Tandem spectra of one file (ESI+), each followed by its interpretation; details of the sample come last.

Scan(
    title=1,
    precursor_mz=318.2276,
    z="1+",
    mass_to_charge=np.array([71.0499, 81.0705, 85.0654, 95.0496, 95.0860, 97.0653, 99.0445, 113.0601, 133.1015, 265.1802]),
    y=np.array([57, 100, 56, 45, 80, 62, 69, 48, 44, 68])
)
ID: Likely formula C16H28O5 ([M+NH4]+, ion C16H32NO5+). Elutes at 3.5 min.

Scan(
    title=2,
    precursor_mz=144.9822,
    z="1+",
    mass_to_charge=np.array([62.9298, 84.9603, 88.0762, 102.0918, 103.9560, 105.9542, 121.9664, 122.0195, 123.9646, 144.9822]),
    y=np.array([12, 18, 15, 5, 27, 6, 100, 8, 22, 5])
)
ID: Reads as inorganic or metal-containing ion. Elutes at 3.6 min.

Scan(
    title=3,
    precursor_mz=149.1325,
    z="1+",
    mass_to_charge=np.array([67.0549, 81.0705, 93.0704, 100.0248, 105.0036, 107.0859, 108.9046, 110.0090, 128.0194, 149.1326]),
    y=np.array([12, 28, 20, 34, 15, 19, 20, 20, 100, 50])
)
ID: Neutral losses: C3H6 to 107.0859, C4H8 to 93.0704, C5H8 to 81.0705. Ion formula C11H17+; adduct and structure open. Much of the strong signal is not assigned to this ion. Elutes at 3.6 min.

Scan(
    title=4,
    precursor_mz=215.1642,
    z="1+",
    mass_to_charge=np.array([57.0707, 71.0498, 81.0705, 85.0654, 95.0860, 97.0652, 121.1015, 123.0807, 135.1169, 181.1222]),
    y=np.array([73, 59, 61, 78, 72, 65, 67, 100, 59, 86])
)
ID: Likely formula C12H22O3 ([M+H]+, ion C12H23O3+). Elutes at 3.5 min.

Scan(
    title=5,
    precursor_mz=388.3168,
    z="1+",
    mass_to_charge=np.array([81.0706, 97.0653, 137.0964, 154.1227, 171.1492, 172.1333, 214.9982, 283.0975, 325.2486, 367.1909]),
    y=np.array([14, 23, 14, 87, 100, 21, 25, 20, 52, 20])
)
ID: Small ions: 172.1333 C9H18NO2+, 97.0653 C6H9O+, 81.0706 C6H9+. No formula scored well. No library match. Elutes at 3.3 min.

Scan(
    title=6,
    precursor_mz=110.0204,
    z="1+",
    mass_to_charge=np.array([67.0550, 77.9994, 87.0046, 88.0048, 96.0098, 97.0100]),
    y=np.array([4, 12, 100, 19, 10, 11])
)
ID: Probably not a sample metabolite as such: magnesium adduct ion, MgC2H4N3O+. Elutes at 3.3 min.

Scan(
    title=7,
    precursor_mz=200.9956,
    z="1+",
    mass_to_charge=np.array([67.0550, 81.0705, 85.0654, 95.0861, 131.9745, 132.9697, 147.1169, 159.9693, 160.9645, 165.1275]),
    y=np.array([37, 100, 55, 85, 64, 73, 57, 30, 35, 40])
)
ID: Reads as inorganic or metal-containing ion. A better scan would help confirm this. Elutes at 3.2 min.

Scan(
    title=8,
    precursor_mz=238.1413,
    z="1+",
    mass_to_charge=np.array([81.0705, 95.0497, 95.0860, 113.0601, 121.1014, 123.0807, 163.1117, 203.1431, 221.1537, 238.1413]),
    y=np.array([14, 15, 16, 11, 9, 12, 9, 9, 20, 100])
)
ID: Likely formula C11H21NO3 ([M+Na]+, ion C11H21NNaO3+). This ion alone may not settle the call. Elutes at 3.2 min.

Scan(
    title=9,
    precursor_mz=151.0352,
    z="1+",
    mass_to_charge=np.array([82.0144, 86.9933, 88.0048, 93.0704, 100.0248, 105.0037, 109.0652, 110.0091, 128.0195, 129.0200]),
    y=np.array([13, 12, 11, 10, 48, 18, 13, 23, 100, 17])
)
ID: Probably not a sample metabolite as such: magnesium adduct ion, MgC5H7N2O2+. Elutes at 3.3 min.

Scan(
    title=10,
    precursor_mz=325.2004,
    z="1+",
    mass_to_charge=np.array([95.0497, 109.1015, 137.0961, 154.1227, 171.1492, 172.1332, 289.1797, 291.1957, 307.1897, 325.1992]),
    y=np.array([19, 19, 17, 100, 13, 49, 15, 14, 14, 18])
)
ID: Neutral losses: H2O to 307.1897, 2 H2O to 289.1797. Ion formula probably C18H29O5+. A better scan would help confirm this. Elutes at 3.6 min.

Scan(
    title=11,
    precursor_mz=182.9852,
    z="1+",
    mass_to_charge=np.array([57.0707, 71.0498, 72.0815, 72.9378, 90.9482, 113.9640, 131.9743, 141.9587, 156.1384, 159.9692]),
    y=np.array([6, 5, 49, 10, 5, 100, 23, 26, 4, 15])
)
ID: Probably not a sample metabolite as such: iron adduct ion, FeC5H7N2O2+. Elutes at 3.2 min.

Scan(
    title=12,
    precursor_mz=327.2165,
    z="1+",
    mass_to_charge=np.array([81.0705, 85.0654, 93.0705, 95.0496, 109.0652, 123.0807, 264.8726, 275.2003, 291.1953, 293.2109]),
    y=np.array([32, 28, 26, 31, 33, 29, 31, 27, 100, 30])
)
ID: Neutral losses: 2 H2O to 291.1953. Ion formula C18H31O5+; adduct and structure open. Elutes at 3.3 min.

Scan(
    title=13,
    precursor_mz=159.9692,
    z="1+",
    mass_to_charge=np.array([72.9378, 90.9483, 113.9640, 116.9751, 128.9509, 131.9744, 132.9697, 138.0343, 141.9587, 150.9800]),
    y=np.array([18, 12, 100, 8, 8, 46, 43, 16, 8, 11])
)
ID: Reads as inorganic or metal-containing ion. Elutes at 3.3 min.

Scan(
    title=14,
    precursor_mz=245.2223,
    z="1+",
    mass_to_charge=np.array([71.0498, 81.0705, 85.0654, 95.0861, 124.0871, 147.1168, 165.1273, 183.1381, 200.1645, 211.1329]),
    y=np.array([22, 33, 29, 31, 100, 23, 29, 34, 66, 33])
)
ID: Neutral losses: C2H7N to 200.1645. Small ions: 85.0654 C5H9O+, 71.0498 C4H7O+. No formula scored well. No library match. Elutes at 3.4 min.

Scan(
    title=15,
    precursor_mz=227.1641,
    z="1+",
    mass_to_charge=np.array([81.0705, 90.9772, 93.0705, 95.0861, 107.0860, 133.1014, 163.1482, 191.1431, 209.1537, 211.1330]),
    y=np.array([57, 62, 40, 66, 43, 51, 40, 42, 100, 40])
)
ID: Neutral losses: H2O to 209.1537, 2 H2O to 191.1431, CH2O2 + H2O to 163.1482. Likely formula C13H22O3 ([M+H]+, ion C13H23O3+). Elutes at 3.3 min.

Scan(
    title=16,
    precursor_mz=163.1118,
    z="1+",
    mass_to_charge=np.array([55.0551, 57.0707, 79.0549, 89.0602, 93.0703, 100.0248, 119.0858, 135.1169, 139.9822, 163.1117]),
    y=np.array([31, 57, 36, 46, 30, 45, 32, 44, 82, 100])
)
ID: Neutral losses: CO to 135.1169. Ion formula probably C11H15O+. Elutes at 3.3 min.

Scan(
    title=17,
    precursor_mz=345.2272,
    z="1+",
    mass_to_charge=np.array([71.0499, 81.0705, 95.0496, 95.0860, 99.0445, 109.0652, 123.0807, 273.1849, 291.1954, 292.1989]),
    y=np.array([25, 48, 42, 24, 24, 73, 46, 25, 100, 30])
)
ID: Neutral losses: 3 H2O to 291.1954. Ion formula C18H33O6+; adduct and structure open. Elutes at 3.4 min.

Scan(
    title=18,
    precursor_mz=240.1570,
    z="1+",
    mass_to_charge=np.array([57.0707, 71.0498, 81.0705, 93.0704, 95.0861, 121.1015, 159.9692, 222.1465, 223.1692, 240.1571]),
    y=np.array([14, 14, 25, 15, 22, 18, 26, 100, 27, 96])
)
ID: Neutral losses: H2O to 222.1465. Small ions: 71.0498 C4H7O+. Candidate ion formulas, none certain: C11H23NNaO3+ (67% of fragment height). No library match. Elutes at 3.4 min.

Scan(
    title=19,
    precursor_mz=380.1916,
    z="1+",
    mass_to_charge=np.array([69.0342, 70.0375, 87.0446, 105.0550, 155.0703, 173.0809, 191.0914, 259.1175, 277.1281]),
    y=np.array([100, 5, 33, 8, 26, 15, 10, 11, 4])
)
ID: [M+NH4]+ of C16H26O9, probably CC(O)CC(=O)OC(C)CC(=O)OC(C)CC(=O)OC(C)CC(=O)O. Elutes at 3.4 min.
Chance of each structure for C16H26O9 [M+NH4]+: CC(O)CC(=O)OC(C)CC(=O)OC(C)CC(=O)OC(C)CC(=O)O 0.78 | none of these 0.22

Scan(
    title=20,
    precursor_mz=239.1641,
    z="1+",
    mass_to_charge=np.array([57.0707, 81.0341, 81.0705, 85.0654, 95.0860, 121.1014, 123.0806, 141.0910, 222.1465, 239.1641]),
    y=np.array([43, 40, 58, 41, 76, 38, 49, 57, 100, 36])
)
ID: Ion formula C14H23O3+; adduct and structure open. Elutes at 3.5 min.

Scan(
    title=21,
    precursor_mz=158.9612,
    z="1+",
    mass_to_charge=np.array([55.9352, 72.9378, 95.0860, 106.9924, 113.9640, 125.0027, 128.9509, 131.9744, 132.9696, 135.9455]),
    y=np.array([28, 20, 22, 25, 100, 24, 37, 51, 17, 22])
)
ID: Reads as inorganic or metal-containing ion. Elutes at 3.3 min.

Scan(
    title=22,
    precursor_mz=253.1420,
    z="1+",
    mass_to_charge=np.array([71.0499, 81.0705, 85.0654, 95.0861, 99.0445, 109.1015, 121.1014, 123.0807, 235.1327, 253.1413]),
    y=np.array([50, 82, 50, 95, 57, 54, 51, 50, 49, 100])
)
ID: Neutral losses: H2O to 235.1327. Ion formula probably C12H22NaO4+. Elutes at 3.2 min.

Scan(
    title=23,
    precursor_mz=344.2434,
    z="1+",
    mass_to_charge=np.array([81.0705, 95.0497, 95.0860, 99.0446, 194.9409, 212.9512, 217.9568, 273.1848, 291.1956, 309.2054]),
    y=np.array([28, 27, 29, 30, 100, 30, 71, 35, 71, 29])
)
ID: Likely formula C18H30O5 ([M+NH4]+, ion C18H34NO5+). Elutes at 3.2 min.

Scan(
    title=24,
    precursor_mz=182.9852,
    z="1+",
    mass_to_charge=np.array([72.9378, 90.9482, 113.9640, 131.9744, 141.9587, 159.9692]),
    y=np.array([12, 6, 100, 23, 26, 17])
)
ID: Reads as inorganic or metal-containing ion. Elutes at 3.5 min.

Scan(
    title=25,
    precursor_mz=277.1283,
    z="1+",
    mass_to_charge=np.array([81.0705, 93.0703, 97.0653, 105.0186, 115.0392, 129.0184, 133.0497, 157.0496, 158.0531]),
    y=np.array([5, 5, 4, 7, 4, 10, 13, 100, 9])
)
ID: [M+H]+ of C12H20O7, probably Triethyl citrate, CCOC(=O)CC(O)(CC(=O)OCC)C(=O)OCC. Elutes at 3.6 min.
Chance of each structure for C12H20O7 [M+H]+: Triethyl citrate, CCOC(=O)CC(O)(CC(=O)OCC)C(=O)OCC 0.89 | none of these 0.11

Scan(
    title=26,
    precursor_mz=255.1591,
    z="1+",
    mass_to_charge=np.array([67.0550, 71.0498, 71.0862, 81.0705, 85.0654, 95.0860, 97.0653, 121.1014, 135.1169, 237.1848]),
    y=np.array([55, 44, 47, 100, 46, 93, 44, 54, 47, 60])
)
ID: Likely formula C14H22O4 ([M+H]+, ion C14H23O4+). Elutes at 3.5 min.

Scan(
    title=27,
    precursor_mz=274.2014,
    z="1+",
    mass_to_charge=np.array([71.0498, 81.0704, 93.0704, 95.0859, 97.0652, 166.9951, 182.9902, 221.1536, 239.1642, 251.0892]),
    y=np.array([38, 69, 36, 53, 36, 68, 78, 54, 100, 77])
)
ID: Neutral losses: H2O + NH3 to 239.1642. Ion formula probably C14H28NO4+. Elutes at 3.4 min.

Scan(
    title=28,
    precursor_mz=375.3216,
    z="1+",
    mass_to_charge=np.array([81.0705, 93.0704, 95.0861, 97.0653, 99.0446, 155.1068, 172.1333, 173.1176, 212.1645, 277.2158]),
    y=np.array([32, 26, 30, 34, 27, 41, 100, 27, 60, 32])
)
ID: Small ions: 172.1333 C9H18NO2+, 155.1068 C9H15O2+, 97.0653 C6H9O+. No formula scored well. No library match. Elutes at 3.5 min.

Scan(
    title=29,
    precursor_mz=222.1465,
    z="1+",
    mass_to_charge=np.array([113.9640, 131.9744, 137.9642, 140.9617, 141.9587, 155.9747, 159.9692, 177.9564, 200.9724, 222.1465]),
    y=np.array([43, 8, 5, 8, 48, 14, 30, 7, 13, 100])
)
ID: Reads as inorganic or metal-containing ion. A better scan would help confirm this. Elutes at 3.5 min.

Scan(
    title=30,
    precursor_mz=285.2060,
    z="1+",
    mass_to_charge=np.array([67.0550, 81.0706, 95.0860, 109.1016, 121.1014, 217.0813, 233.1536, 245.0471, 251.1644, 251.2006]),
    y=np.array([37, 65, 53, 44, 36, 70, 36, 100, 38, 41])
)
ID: Likely formula C16H28O4 ([M+H]+, ion C16H29O4+). Elutes at 3.2 min.

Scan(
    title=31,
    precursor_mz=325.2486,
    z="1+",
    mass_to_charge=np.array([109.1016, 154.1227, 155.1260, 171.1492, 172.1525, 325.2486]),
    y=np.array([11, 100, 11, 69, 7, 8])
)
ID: Likely formula C18H32N2O3 ([M+H]+, ion C18H33N2O3+). Elutes at 3.3 min.

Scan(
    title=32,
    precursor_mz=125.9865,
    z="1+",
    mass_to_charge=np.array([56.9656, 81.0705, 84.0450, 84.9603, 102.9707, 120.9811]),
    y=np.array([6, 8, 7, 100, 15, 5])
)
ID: Probably not a sample metabolite as such: calcium adduct ion, CaC3H4NO2+. Elutes at 3.5 min.

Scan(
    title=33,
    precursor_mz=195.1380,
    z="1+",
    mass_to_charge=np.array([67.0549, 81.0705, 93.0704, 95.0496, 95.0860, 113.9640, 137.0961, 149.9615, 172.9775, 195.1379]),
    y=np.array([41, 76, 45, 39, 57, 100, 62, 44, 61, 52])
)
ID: Likely formula C12H18O2 ([M+H]+, ion C12H19O2+). Elutes at 3.5 min.

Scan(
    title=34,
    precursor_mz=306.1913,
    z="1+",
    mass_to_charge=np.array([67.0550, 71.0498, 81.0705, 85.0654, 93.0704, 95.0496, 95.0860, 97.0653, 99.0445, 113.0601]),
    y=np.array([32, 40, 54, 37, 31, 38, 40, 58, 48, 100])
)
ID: Ion formula probably C14H28NO6+. Elutes at 3.4 min.

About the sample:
Acquired on: Q Exactive
Study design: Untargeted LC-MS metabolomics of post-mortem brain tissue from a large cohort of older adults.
Sample metadata: run type: blank
Study: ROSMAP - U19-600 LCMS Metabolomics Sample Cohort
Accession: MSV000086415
